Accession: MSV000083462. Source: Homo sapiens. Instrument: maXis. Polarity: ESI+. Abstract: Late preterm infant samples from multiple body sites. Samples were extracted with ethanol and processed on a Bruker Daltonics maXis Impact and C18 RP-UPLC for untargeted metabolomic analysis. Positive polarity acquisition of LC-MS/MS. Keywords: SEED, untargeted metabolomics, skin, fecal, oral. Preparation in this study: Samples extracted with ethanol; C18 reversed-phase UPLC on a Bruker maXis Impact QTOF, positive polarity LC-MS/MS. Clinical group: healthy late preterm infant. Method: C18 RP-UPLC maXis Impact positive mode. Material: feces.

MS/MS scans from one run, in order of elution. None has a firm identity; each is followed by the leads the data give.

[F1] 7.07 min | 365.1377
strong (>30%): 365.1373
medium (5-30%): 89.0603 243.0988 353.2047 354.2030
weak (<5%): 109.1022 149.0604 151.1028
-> Best ion formula, uncertain: C20H22NaO5+. A better scan would help confirm this.

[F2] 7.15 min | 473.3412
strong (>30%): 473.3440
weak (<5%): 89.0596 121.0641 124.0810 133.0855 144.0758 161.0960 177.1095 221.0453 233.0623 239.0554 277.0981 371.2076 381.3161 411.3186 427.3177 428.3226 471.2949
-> Best ion formula, uncertain: C26H49O7+. A better scan would help confirm this.

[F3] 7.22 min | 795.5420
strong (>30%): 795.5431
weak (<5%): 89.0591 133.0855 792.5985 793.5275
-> Best ion formula, uncertain: C39H80NaO14+. Another ion of the same compound would help confirm this.

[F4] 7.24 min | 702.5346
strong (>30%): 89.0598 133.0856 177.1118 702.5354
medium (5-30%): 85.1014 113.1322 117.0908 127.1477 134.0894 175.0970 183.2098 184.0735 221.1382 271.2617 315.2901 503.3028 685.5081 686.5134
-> [M+NH4]+ of C35H72O12; a weak lead is CCCCCCCCCCCCCOCCOCCOCCOCCOCCOCCOCCOCCOCCOCCOCCO or something close to it. Likely class: Organooxygen compounds. A better scan would help confirm this. (p = 0.51).
Peak formulas, by exact mass: 702.5354 precursor; 685.5081 C35H73O12+; 503.3028 C22H47O12+; 315.2901 C19H39O3+; 271.2617 C17H35O2+; 221.1382 C10H21O5+; 183.2098 C13H27+; 177.1118 C8H17O4+; 175.0970 C8H15O4+; 133.0856 C6H13O3+; 127.1477 C9H19+; 117.0908 C6H13O2+; 113.1322 C8H17+; 89.0598 C4H9O2+; 85.1014 C6H13+
Chance of each structure for C35H72O12 [M+NH4]+: CCCCCCCCCCCCCOCCOCCOCCOCCOCCOCCOCCOCCOCCOCCOCCO (0.37); CC(C)CCCCCCCCCCOCCOCCOCCOCCOCCOCCOCCOCCOCCOCCOCCO (0.06); not listed (0.57)

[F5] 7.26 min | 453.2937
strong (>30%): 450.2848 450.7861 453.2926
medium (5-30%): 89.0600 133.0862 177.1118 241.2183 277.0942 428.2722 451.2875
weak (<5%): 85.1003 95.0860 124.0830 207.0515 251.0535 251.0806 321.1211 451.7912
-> Small ions: 95.0860 C7H11+, 89.0600 C4H9O2+.

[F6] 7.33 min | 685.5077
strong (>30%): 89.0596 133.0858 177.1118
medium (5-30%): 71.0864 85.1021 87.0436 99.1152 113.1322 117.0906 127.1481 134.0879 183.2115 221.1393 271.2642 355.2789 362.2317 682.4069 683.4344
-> [M+H]+ of C35H72O12; a weak lead is CCCCCCCCCCCCCOCCOCCOCCOCCOCCOCCOCCOCCOCCOCCOCCO or something close to it. Likely class: Organooxygen compounds. (p = 0.50).
Peak formulas, by exact mass: 271.2642 C17H35O2+; 221.1393 C10H21O5+; 183.2115 C13H27+; 177.1118 C8H17O4+; 133.0858 C6H13O3+; 127.1481 C9H19+; 117.0906 C6H13O2+; 113.1322 C8H17+; 99.1152 C7H15+; 89.0596 C4H9O2+; 87.0436 C4H7O2+; 85.1021 C6H13+; 71.0864 C5H11+
Chance of each structure for C35H72O12 [M+H]+: CCCCCCCCCCCCCOCCOCCOCCOCCOCCOCCOCCOCCOCCOCCOCCO (0.42); CC(C)CCCCCCCCCCOCCOCCOCCOCCOCCOCCOCCOCCOCCOCCOCCO (0.05); not listed (0.53)

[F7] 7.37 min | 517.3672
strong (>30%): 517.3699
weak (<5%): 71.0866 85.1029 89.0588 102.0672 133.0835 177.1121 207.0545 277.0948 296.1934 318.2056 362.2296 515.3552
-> Ion formula C26H54NaO8+; adduct and structure open. Another ion of the same compound would help confirm this.

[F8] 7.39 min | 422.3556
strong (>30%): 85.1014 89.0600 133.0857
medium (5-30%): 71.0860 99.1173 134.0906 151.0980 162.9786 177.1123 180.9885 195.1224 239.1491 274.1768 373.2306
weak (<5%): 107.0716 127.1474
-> Small ions: 99.1173 C7H15+, 89.0600 C4H9O2+, 85.1014 C6H13+, 71.0860 C5H11+.

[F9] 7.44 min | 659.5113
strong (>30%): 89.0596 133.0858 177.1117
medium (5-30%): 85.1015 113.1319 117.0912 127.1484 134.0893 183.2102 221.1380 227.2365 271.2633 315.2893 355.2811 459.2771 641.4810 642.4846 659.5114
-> Small ions: 127.1484 C9H19+, 113.1319 C8H17+, 89.0596 C4H9O2+, 85.1015 C6H13+.

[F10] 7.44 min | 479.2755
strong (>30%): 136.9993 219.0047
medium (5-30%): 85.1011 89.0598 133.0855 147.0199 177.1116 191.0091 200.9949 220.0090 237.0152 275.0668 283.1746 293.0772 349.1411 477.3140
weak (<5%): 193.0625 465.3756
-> Formula candidates: C23H44O8P+ 0.23; C25H39N2O7+ 0.09. Small ions: 89.0598 C4H9O2+, 85.1011 C6H13+.

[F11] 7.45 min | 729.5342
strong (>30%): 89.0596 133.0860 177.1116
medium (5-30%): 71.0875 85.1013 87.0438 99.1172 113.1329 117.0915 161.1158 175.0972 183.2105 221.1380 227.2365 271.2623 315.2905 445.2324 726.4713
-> Best ion formula, uncertain: C37H77O13+. Another ion of the same compound would help confirm this. (p = 0.87).
Peak formulas, by exact mass: 315.2905 C19H39O3+; 271.2623 C17H35O2+; 227.2365 C15H31O+; 221.1380 C10H21O5+; 183.2105 C13H27+; 177.1116 C8H17O4+; 175.0972 C8H15O4+; 161.1158 C8H17O3+; 133.0860 C6H13O3+; 117.0915 C6H13O2+; 113.1329 C8H17+; 99.1172 C7H15+; 89.0596 C4H9O2+; 87.0438 C4H7O2+; 85.1013 C6H13+

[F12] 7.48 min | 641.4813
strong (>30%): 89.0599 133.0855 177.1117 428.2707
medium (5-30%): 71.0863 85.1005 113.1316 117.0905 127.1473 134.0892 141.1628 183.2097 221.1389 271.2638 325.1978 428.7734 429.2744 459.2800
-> [M+H]+ of C33H68O11; a weak lead is C13-Alcohol-10-ethoxylate, CCCCCCCCCCCCCOCCOCCOCCOCCOCCOCCOCCOCCOCCOCCO or something close to it. Likely class: Organooxygen compounds. (p = 0.51).
Peak formulas, by exact mass: 459.2800 C20H43O11+; 271.2638 C17H35O2+; 221.1389 C10H21O5+; 183.2097 C13H27+; 177.1117 C8H17O4+; 141.1628 C10H21+; 133.0855 C6H13O3+; 127.1473 C9H19+; 117.0905 C6H13O2+; 113.1316 C8H17+; 89.0599 C4H9O2+; 85.1005 C6H13+; 71.0863 C5H11+
Chance of each structure for C33H68O11 [M+H]+: C13-Alcohol-10-ethoxylate, CCCCCCCCCCCCCOCCOCCOCCOCCOCCOCCOCCOCCOCCOCCO (0.34); CC(C)CCCCCCCCCCOCCOCCOCCOCCOCCOCCOCCOCCOCCOCCO (0.03); not listed (0.63)

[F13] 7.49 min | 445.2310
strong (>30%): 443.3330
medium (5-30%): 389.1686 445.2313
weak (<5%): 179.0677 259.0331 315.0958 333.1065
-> Best ion formula, uncertain: C20H39NaO7P+. Much of the strong signal is not assigned to this ion.

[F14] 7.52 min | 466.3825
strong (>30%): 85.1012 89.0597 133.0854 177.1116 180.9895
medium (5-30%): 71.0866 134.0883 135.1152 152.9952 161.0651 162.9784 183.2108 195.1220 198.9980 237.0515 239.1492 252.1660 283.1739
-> Small ions: 89.0597 C4H9O2+, 85.1012 C6H13+, 71.0866 C5H11+.

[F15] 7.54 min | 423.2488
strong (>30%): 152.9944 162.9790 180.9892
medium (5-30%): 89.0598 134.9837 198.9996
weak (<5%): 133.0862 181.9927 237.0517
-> Tentatively dibutyl 2-dibutoxyphosphorylbutanedioate, CCCCOC(=O)CC(C(=O)OCCCC)P(=O)(OCCCC)OCCCC (C20H39O7P, [M+H]+). Likely class: Organic phosphonic acids and derivatives. (p = 0.63).
Peak formulas, by exact mass: 198.9996 C4H8O7P+; 180.9892 C4H6O6P+; 162.9790 C4H4O5P+; 152.9944 C3H6O5P+; 134.9837 C3H4O4P+; 133.0862 C6H13O3+; 89.0598 C4H9O2+
Chance of each structure for C20H39O7P [M+H]+: dibutyl 2-dibutoxyphosphorylbutanedioate, CCCCOC(=O)CC(C(=O)OCCCC)P(=O)(OCCCC)OCCCC (0.63); not listed (0.37)

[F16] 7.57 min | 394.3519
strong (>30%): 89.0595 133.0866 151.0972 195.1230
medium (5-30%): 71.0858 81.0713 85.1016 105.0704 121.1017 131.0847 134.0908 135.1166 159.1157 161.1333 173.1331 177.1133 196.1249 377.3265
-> [M+NH4]+ of C21H44O5; a weak lead is 2-[2-[2-(2-tridecoxyethoxy)ethoxy]ethoxy]ethanol, CCCCCCCCCCCCCOCCOCCOCCOCCO or something close to it. Likely class: Organooxygen compounds. (p = 0.57).
Peak formulas, by exact mass: 377.3265 C21H45O5+; 195.1230 C8H19O5+; 173.1331 C13H17+; 161.1333 C12H17+; 159.1157 C12H15+; 151.0972 C6H15O4+; 135.1166 C10H15+; 131.0847 C10H11+; 121.1017 C9H13+; 105.0704 C8H9+; 85.1016 C6H13+; 81.0713 C6H9+; 71.0858 C5H11+
Chance of each structure for C21H44O5 [M+NH4]+: 2-[2-[2-(2-tridecoxyethoxy)ethoxy]ethoxy]ethanol, CCCCCCCCCCCCCOCCOCCOCCOCCO (0.57); not listed (0.43)

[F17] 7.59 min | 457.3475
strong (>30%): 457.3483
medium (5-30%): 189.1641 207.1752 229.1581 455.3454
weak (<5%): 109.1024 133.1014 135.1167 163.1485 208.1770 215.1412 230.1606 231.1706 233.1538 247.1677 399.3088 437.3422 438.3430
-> Best ion formula, uncertain: C24H50NaO6+. Another ion of the same compound would help confirm this.

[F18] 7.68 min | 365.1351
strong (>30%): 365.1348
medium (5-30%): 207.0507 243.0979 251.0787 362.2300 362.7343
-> Best ion formula, uncertain: C20H22NaO5+. A better scan would help confirm this.

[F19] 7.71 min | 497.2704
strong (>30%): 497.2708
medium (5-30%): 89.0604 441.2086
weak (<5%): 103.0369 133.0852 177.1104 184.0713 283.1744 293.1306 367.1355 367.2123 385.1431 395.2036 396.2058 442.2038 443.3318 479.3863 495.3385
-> Best ion formula, uncertain: C24H42NaO9+. A better scan would help confirm this. (p = 0.74).
Peak formulas, by exact mass: 497.2708 precursor; 441.2086 C20H34NaO9+; 385.1431 C16H26NaO9+; 367.1355 C16H24NaO8+; 283.1744 C12H27O7+; 177.1104 C8H17O4+; 133.0852 C6H13O3+; 89.0604 C4H9O2+

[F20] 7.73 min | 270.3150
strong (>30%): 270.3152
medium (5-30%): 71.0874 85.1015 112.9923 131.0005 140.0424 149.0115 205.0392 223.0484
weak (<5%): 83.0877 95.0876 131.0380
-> Best ion formula, uncertain: C18H40N+.

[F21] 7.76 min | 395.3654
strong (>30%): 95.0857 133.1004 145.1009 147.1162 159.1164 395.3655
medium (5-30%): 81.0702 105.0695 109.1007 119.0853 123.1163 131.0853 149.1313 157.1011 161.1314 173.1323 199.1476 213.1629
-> Best ion formula, uncertain: C29H47+. Likely class: Steroids and steroid derivatives. (p = 0.88).
Peak formulas, by exact mass: 395.3655 precursor; 213.1629 C16H21+; 199.1476 C15H19+; 173.1323 C13H17+; 161.1314 C12H17+; 159.1164 C12H15+; 157.1011 C12H13+; 149.1313 C11H17+; 147.1162 C11H15+; 145.1009 C11H13+; 133.1004 C10H13+; 131.0853 C10H11+; 123.1163 C9H15+; 119.0853 C9H11+; 109.1007 C8H13+; 105.0695 C8H9+; 95.0857 C7H11+; 81.0702 C6H9+
Chance of each structure: Ikshusterol, CCC(CCC(C)C1CCC2C3C(O)C=C4CC(O)CCC4(C)C3CCC12C)C(C)C as [M+H-2H2O]+ (0.19); Stigmast-4-ene-3,6-diol, CCC(CCC(C)C1CCC2C3CC(O)C4=CC(O)CCC4(C)C3CCC12C)C(C)C as [M+H-2H2O]+ (0.04); CCC(CCC(C)C1CCC2C3C=CC4=CC=CCC4(C)C3CCC12C)C(C)C as [M+H]+ (0.04); not listed (0.73)

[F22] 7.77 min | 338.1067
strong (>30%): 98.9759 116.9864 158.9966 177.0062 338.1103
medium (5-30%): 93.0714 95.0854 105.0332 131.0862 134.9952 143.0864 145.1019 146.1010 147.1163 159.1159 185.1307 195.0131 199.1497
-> Formula candidates: C16H20NO5S+ 0.25. Small ions: 93.0714 C7H9+.

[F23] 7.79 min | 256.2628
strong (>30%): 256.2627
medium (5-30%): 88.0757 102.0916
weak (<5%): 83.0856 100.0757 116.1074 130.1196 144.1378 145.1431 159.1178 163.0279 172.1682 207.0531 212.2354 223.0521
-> [M+H]+ of C16H33NO; a weak lead is Palmitamide, CCCCCCCCCCCCCCCC(N)=O or something close to it. Likely class: Fatty Acyls. (p = 0.64).
Peak formulas, by exact mass: 256.2627 precursor; 212.2354 C14H30N+; 172.1682 C10H22NO+; 144.1378 C8H18NO+; 116.1074 C6H14NO+; 102.0916 C5H12NO+; 100.0757 C5H10NO+; 88.0757 C4H10NO+; 83.0856 C6H11+
Chance of each structure for C16H33NO [M+H]+: Palmitamide, CCCCCCCCCCCCCCCC(N)=O (0.47); N-methylpentadecanamide, CCCCCCCCCCCCCCC(=O)NC (0.05); not listed (0.48)

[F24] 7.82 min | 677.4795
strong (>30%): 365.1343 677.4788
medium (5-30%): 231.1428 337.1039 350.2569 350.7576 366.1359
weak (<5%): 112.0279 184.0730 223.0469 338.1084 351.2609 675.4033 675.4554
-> Best ion formula, uncertain: C34H70NaO11+. Another ion of the same compound would help confirm this.

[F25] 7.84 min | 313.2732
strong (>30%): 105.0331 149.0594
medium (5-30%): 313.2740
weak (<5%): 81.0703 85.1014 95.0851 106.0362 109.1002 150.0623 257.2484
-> Ion formula C19H37O3+; adduct and structure open. A better scan would help confirm this.
